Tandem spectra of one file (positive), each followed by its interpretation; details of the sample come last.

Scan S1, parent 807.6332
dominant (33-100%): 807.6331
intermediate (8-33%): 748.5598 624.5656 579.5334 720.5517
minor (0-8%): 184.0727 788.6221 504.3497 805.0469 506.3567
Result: Likely the lipid SM 40:2;O2 (C45H89N2O6P, [M+Na]+). This scan alone may not settle the call. Confidence 0.90. Observed at 434 s.
Assigned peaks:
- 748.5598 C42H80NNaO6P+ (C3H9N lost)
- 807.6331 C45H89N2NaO6P+ (precursor)

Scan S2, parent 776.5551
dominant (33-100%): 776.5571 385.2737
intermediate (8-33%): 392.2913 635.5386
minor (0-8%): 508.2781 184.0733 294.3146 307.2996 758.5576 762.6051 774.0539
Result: Tentatively the lipid PE O-40:7 (C45H78NO7P, [M+H]+). Confidence 0.51. Observed at 429 s.
Assigned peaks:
- 184.0733 C5H15NO4P+
- 392.2913 C20H43NO4P+
- 776.5571 C45H79NO7P+ (precursor)

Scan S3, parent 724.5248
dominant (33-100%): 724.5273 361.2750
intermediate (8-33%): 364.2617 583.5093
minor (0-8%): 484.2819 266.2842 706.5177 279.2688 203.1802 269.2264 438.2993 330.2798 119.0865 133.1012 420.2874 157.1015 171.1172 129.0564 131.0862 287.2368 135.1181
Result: Tentatively the lipid PE O-36:5 (C41H74NO7P, [M+H]+). Confidence 0.59. Observed at 399 s.
Assigned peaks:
- 203.1802 C15H23+
- 266.2842 C18H36N+
- 279.2688 C19H35O+
- 361.2750 C23H37O3+
- 484.2819 C25H43NO6P+
- 583.5093 C39H67O3+ (C2H8NO4P lost)
- 706.5177 C41H73NO6P+ (H2O lost)
- 724.5273 C41H75NO7P+ (precursor)

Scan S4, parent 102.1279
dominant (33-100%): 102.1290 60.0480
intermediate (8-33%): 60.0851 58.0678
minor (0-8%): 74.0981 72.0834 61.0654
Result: Ion formula probably C6H16N+. Observed at 443 s.

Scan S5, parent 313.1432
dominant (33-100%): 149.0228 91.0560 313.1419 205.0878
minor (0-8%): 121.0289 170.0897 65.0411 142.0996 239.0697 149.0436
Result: Composition C19H21O4+; not identified further. This scan alone may not settle the call. Observed at 430 s.

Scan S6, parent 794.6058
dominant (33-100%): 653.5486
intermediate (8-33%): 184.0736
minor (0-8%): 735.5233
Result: C46H85NO7P+; most likely C46H84NO7P as [M+H]+. No structure assigned. Likely class: Glycerophospholipids. Confidence 0.84. Observed at 429 s.
Assigned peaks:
- 184.0736 C5H15NO4P+

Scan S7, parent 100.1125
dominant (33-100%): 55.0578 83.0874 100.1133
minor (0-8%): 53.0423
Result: Composition C6H14N+; not identified further. Observed at 448 s.

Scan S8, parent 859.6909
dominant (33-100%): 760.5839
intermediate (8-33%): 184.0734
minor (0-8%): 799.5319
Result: C48H96N2O8P+; most likely C48H92NO8P as [M+NH4]+. No structure assigned. Confidence 0.73. Observed at 401 s.
Assigned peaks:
- 184.0734 C5H15NO4P+
- 760.5839 C42H83NO8P+ (C6H13N lost)

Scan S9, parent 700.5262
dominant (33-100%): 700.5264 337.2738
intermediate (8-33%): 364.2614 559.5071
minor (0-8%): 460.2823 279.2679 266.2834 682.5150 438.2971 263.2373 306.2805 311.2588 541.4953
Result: Tentatively the lipid PE O-34:3 (C39H74NO7P, [M+H]+). Confidence 0.58. Observed at 403 s.
Assigned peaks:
- 337.2738 C21H37O3+
- 460.2823 C23H43NO6P+
- 559.5071 C37H67O3+ (C2H8NO4P lost)
- 700.5264 C39H75NO7P+ (precursor)

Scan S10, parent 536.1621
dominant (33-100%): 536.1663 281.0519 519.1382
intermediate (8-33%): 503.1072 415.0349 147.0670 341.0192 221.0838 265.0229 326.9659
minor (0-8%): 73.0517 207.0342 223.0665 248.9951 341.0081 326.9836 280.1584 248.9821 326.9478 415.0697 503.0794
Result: Reads as siloxane background ion. Confidence 0.95. Observed at 407 s.

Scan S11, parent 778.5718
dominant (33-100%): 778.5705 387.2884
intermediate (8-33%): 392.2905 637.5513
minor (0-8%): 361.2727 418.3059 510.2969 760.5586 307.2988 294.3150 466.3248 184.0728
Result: Tentatively the lipid PE O-40:6 (C45H80NO7P, [M+H]+). Confidence 0.55. Observed at 438 s.
Assigned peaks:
- 361.2727 C23H37O3+
- 387.2884 C25H39O3+
- 392.2905 C20H43NO4P+
- 418.3059 C22H45NO4P+
- 510.2969 C27H45NO6P+
- 778.5705 C45H81NO7P+ (precursor)

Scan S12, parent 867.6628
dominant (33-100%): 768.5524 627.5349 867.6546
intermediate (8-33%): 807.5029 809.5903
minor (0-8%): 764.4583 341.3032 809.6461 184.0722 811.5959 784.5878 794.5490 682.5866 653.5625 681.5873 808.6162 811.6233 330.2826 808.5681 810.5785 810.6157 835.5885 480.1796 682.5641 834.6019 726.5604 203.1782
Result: Ion formula probably C49H92N2O8P+. Observed at 419 s.
Assigned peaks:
- 184.0722 C5H15NO4P+
- 341.3032 C21H41O3+
- 768.5524 C43H79NO8P+ (C6H13N lost)
- 809.5903 C46H84NO8P+•
- 809.6461 C48H90O7P+ (CH2N2O lost)
- 867.6546 C49H92N2O8P+ (precursor)

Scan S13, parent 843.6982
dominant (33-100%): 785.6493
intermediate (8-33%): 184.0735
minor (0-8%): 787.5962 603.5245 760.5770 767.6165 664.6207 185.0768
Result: Tentatively the lipid PC O-40:3 (C48H92NO7P, [M+NH4]+). This scan alone may not settle the call. Confidence 0.70. Observed at 432 s.
Assigned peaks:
- 184.0735 C5H15NO4P+
- 785.6493 C45H90N2O6P+ (C3H6O lost)

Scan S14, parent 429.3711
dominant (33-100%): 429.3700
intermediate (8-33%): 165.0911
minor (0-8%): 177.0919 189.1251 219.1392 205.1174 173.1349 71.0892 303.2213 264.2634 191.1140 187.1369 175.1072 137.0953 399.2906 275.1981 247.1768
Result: Ion formula probably C29H49O2+. Confidence 0.76. Observed at 422 s.
Assigned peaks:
- 165.0911 C10H13O2+
- 177.0919 C11H13O2+
- 219.1392 C14H19O2+
- 429.3700 C29H49O2+ (precursor)

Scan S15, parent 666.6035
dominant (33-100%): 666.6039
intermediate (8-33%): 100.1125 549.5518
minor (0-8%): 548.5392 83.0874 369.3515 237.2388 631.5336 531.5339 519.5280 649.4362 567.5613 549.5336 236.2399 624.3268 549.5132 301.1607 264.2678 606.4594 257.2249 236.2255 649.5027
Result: Ion formula probably C41H80NO5+. This scan alone may not settle the call. Confidence 0.73. Observed at 446 s.
Assigned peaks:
- 264.2678 C18H34N+
- 548.5392 C36H70NO2+ (C5H10O3 lost)
- 666.6039 C41H80NO5+ (precursor)

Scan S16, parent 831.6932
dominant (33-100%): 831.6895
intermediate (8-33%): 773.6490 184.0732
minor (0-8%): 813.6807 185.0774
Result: C47H96N2O7P+; most likely C47H95N2O7P as [M+H]+. No structure assigned. This scan alone may not settle the call. Confidence 0.73. Observed at 447 s.
Assigned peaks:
- 184.0732 C5H15NO4P+
- 773.6490 C44H90N2O6P+ (C3H6O lost)
- 831.6895 C47H96N2O7P+ (precursor)

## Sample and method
Organism or sample type: Homo sapiens
Method: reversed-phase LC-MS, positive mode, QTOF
Clinical group: healthy control
Material: plasma
Treatment: rest
Data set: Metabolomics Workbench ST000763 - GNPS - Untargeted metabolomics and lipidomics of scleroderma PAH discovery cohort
